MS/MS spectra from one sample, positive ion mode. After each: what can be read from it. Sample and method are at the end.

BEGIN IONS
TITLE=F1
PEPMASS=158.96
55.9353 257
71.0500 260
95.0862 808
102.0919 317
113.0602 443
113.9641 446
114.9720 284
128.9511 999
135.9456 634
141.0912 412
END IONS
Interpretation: Formula: undetermined. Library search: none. RT = 1868 s

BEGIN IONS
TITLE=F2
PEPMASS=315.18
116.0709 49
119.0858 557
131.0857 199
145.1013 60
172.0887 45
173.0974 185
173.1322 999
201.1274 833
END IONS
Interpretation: By mass alone: 119.0858 C9H11+. Formula: undetermined. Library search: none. RT = 1869 s

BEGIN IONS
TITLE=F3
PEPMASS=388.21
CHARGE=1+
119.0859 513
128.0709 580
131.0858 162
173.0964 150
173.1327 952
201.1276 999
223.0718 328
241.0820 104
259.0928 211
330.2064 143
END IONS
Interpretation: By mass alone: 173.1327 C13H17+, 131.0858 C10H11+, 119.0859 C9H11+. Formula: undetermined. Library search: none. RT = 1869 s

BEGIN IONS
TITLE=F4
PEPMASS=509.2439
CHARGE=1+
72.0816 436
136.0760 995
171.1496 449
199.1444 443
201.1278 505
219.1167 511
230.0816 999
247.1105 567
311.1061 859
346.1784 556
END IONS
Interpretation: By mass alone: 72.0816 C4H10N+. Formula: undetermined. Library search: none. RT = 1870 s

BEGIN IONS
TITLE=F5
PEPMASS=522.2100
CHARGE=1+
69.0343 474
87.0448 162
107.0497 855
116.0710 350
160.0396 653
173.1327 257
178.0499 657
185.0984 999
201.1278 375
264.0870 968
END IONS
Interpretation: By mass alone: 173.1327 C13H17+, 116.0710 C5H10NO2+, 107.0497 C7H7O+, 87.0448 C4H7O2+, 69.0343 C4H5O+. Formula: undetermined. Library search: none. RT = 1871 s

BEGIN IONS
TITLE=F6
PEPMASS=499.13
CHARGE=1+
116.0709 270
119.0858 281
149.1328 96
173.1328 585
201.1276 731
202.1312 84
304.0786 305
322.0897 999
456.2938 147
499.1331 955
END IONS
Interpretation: By mass alone: 173.1328 C13H17+, 119.0858 C9H11+, 116.0709 C5H10NO2+. Formula: undetermined. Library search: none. RT = 1871 s

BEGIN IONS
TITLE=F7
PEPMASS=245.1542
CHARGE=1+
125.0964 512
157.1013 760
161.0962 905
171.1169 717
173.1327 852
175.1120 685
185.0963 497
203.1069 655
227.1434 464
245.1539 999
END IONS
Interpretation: By mass alone: 173.1327 C13H17+, 171.1169 C13H15+, 157.1013 C12H13+, 125.0964 C8H13O+. Formula: undetermined. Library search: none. RT = 1872 s

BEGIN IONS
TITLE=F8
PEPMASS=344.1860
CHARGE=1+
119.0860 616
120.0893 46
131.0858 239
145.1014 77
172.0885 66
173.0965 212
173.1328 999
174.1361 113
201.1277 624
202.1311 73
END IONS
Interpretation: By mass alone: 173.1328 C13H17+, 145.1014 C11H13+, 131.0858 C10H11+, 119.0860 C9H11+. Formula: undetermined. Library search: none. RT = 1874 s

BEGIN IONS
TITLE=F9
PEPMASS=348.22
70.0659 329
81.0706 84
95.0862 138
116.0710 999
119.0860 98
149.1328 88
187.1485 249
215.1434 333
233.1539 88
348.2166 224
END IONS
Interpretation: By mass alone: 119.0860 C9H11+, 116.0710 C5H10NO2+, 95.0862 C7H11+, 81.0706 C6H9+, 70.0659 C4H8N+. Possible markers: 70.0659 (proline immonium). Formula: undetermined. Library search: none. RT = 1875 s

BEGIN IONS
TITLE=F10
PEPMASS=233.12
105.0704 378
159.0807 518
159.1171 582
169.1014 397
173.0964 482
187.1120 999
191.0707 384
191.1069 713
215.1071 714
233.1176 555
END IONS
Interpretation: Formula: undetermined. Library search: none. RT = 1875 s

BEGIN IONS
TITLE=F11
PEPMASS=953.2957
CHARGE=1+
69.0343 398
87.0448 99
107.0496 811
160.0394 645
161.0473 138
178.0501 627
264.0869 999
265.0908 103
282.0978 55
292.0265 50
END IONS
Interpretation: By mass alone: 107.0496 C7H7O+, 87.0448 C4H7O2+, 69.0343 C4H5O+. Formula: undetermined. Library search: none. RT = 1875 s

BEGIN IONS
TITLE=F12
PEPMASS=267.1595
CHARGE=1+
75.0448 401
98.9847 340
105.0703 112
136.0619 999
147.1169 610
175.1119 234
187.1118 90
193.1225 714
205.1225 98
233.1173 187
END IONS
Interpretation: By mass alone: 147.1169 C11H15+, 105.0703 C8H9+, 75.0448 C3H7O2+. Formula: undetermined. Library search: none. RT = 1876 s

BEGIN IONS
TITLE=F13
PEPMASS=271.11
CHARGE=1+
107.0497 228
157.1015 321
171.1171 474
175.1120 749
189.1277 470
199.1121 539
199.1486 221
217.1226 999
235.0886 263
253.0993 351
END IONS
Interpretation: By mass alone: 157.1015 C12H13+, 107.0497 C7H7O+. Formula: undetermined. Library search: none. RT = 1882 s

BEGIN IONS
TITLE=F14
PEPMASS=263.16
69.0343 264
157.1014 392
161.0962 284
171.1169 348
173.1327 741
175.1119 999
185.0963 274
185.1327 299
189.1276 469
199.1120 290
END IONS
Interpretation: By mass alone: 69.0343 C4H5O+. Formula: undetermined. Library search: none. RT = 1884 s

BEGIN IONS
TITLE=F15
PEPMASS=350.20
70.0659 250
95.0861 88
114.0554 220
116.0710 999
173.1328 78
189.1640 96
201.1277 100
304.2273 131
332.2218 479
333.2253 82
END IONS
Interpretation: By mass alone: 173.1328 C13H17+, 116.0710 C5H10NO2+, 114.0554 C5H8NO2+, 95.0861 C7H11+, 70.0659 C4H8N+. Possible markers: 70.0659 (proline immonium). Formula: undetermined. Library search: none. RT = 1885 s

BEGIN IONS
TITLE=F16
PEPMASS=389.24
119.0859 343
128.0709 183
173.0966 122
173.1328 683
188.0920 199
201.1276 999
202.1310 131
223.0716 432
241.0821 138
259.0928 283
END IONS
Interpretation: By mass alone: 173.1328 C13H17+, 128.0709 C6H10NO2+, 119.0859 C9H11+. Formula: undetermined. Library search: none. RT = 1887 s

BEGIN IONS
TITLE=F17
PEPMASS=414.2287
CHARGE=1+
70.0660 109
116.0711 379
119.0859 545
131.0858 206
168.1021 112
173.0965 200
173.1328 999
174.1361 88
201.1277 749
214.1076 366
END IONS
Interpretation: By mass alone: 173.1328 C13H17+, 131.0858 C10H11+, 119.0859 C9H11+, 116.0711 C5H10NO2+, 70.0660 C4H8N+. Formula: undetermined. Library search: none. RT = 1888 s

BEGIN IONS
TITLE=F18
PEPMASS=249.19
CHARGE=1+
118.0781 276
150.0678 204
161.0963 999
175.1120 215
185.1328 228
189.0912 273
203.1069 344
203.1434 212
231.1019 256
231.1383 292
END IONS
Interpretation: Formula: undetermined. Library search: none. RT = 1888 s

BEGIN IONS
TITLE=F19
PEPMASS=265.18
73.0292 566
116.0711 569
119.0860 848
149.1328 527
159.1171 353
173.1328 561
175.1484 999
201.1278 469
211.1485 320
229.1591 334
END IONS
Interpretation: By mass alone: 173.1328 C13H17+, 159.1171 C12H15+, 119.0860 C9H11+, 73.0292 C3H5O2+. Formula: undetermined. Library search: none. RT = 1889 s

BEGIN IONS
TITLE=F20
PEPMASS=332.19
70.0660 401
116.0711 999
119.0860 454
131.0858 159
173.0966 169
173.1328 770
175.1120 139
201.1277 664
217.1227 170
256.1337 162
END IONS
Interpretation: By mass alone: 173.1328 C13H17+, 131.0858 C10H11+, 119.0860 C9H11+, 116.0711 C5H10NO2+, 70.0660 C4H8N+. Possible markers: 70.0660 (proline immonium). Formula: undetermined. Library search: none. RT = 1890 s

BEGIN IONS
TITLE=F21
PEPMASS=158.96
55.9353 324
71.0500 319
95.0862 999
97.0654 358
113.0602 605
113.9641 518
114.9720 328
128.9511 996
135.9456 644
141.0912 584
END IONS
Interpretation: Formula: undetermined. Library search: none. RT = 1891 s

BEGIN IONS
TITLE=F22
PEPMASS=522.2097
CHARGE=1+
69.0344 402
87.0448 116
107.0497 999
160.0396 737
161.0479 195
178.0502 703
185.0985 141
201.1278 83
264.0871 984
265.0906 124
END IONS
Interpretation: By mass alone: 107.0497 C7H7O+, 87.0448 C4H7O2+, 69.0344 C4H5O+. Formula: undetermined. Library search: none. RT = 1892 s

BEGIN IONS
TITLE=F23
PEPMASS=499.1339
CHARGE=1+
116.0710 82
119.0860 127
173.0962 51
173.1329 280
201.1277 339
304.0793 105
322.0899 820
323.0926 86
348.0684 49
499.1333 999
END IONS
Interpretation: By mass alone: 173.1329 C13H17+, 119.0860 C9H11+, 116.0710 C5H10NO2+. Formula: undetermined. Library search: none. RT = 1892 s

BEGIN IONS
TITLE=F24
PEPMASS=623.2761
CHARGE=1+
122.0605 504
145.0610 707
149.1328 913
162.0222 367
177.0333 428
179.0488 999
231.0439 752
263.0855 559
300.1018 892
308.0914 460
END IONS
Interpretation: By mass alone: 145.0610 C5H9N2O3+, 122.0605 C7H8NO+. Formula: undetermined. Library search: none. RT = 1893 s

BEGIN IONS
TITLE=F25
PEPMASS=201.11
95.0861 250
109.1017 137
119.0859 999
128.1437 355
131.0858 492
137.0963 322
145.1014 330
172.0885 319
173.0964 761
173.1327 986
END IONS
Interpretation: Formula: undetermined. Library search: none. RT = 1893 s

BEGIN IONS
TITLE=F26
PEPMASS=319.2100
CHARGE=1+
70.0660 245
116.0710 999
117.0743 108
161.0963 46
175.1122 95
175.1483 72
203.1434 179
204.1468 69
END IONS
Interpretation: Tentative composition C19H28NO3+. The selected precursor is its M+1 isotope peak. Confidence 0.72. RT = 1893 s

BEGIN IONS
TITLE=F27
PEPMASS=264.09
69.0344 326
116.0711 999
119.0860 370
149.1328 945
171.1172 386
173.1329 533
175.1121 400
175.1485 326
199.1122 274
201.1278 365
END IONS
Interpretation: By mass alone: 119.0860 C9H11+, 116.0711 C5H10NO2+, 69.0344 C4H5O+. Formula: undetermined. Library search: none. RT = 1894 s

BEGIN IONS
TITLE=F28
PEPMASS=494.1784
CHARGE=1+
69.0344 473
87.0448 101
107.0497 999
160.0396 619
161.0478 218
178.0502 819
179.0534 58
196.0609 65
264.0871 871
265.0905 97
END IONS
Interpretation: By mass alone: 107.0497 C7H7O+, 87.0448 C4H7O2+, 69.0344 C4H5O+. Formula: undetermined. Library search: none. RT = 1895 s

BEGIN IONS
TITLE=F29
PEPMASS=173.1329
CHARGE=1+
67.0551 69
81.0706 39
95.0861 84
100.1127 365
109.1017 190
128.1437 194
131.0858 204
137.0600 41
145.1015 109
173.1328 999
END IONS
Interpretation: By mass alone: 145.1015 C11H13+, 131.0858 C10H11+, 95.0861 C7H11+, 81.0706 C6H9+, 67.0551 C5H7+. Formula: undetermined. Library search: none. RT = 1895 s

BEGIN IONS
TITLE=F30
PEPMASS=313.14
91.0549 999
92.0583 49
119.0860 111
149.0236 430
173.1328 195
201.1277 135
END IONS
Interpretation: By mass alone: 173.1328 C13H17+, 119.0860 C9H11+, 91.0549 C7H7+. Possible markers: 91.0549 (benzyl or tropylium). Formula: undetermined. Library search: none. RT = 1895 s

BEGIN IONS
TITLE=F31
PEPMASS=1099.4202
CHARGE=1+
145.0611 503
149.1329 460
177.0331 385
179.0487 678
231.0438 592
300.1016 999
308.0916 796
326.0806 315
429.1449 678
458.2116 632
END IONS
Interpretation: By mass alone: 145.0611 C5H9N2O3+. Formula: undetermined. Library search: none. RT = 1896 s

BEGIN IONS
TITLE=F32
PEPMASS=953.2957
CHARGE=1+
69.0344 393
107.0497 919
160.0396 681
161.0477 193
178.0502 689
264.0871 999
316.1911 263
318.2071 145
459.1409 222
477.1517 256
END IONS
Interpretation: By mass alone: 107.0497 C7H7O+, 69.0344 C4H5O+. Formula: undetermined. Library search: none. RT = 1896 s

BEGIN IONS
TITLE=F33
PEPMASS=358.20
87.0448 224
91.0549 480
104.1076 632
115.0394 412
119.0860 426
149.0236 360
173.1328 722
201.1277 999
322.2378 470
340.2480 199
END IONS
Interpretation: By mass alone: 173.1328 C13H17+, 119.0860 C9H11+, 115.0394 C5H7O3+, 104.1076 C5H14NO+, 91.0549 C7H7+, 87.0448 C4H7O2+. Possible markers: 104.1076 (choline), 91.0549 (benzyl or tropylium). Formula: undetermined. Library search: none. RT = 1896 s

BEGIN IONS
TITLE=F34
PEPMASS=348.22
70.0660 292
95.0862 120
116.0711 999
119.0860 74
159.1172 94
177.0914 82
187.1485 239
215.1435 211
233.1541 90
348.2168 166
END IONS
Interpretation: By mass alone: 159.1172 C12H15+, 119.0860 C9H11+, 116.0711 C5H10NO2+, 95.0862 C7H11+, 70.0660 C4H8N+. Possible markers: 70.0660 (proline immonium). Formula: undetermined. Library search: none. RT = 1897 s

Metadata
Organism or sample type: Aspergillus aculeatus
Acquired on: Q Exactive
Dataset: FAC-MS A terreus
